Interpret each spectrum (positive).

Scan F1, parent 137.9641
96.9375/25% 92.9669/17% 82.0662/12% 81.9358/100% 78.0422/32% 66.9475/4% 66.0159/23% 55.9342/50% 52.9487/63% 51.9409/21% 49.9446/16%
Likely inorganic or metal-containing ion. (p = 0.80).

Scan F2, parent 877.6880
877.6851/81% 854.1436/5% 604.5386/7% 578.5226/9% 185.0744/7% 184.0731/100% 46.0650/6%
Likely the lipid PC O-44:6 (C52H94NO7P, [M+H]+). What was isolated is the M+1 isotope of that ion. (p = 0.83).

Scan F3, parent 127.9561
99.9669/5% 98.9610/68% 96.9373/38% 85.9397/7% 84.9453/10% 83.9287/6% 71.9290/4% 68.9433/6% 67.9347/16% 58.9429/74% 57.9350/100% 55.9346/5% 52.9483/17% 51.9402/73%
Likely inorganic or metal-containing ion. (p = 0.80).

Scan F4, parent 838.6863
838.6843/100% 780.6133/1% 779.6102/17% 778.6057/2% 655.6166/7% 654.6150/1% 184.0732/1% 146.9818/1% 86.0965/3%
Mass differences fit C3H9N to 779.6102. Low-mass fragments fit 86.0965 C5H12N+.

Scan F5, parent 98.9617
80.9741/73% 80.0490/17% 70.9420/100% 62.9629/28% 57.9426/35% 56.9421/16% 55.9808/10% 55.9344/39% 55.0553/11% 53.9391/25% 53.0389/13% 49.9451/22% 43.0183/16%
Likely inorganic or metal-containing ion. (p = 0.80).

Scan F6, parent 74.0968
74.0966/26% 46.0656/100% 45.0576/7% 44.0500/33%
Ion formula C4H12N+; adduct and structure open. Possibly formed in the source. (p = 0.98).
Assigned peaks: 44.0500 C2H6N+ loss of C2H6 | 46.0656 C2H8N+ loss of C2H4 | 74.0966 C4H12N+ (precursor)

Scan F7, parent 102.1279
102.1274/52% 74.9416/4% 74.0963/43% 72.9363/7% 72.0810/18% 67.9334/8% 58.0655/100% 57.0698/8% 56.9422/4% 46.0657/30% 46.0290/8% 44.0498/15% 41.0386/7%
[M+H]+ of C6H15N, probably Triethylamine, CCN(CC)CC. Likely class: Organonitrogen compounds. (p = 0.80).
Assigned peaks: 41.0386 C3H5+ loss of C3H11N | 44.0498 C2H6N+ loss of C4H10 | 46.0657 C2H8N+ loss of C4H8 | 57.0698 C4H9+ loss of C2H7N | 58.0655 C3H8N+ loss of C3H8 | 72.0810 C4H10N+ loss of C2H6 | 74.0963 C4H12N+ loss of C2H4 | 102.1274 C6H16N+ (precursor)
Possible structures for C6H15N [M+H]+ (probability): Triethylamine, CCN(CC)CC, p=80% | none of these, p=20%

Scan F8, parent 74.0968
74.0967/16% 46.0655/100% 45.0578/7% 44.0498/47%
Ion formula C4H12N+; adduct and structure open. Possibly formed in the source. (p = 0.98).
Assigned peaks: 44.0498 C2H6N+ loss of C2H6 | 46.0655 C2H8N+ loss of C2H4 | 74.0967 C4H12N+ (precursor)

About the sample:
Organism: Homo sapiens
MS platform: 6545 Q-TOF LC/MS
Study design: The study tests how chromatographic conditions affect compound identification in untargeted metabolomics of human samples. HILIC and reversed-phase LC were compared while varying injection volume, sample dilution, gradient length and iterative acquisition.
Sample metadata: dose: 20 uL injection
Data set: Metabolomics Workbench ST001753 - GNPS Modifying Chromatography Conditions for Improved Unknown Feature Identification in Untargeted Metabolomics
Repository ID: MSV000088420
